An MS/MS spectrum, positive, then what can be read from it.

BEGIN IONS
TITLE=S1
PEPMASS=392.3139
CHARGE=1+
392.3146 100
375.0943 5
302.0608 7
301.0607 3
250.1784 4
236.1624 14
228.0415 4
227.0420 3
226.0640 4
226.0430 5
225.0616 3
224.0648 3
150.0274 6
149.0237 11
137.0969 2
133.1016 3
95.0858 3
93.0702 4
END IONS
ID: Ion formula C22H43NNaO3+; adduct and structure open. Another ion of the same compound would help confirm this. Retention time: 632 s.

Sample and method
Source given for the study: environmental samples
Instrument: Q Exactive
Preparation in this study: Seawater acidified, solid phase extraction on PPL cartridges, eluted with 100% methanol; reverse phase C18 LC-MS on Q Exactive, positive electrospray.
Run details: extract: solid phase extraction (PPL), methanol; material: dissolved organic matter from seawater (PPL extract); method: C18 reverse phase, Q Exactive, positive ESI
Study: Lab ETNP 2017 and 2018
Keywords: DOM, marine metabolomes
Repository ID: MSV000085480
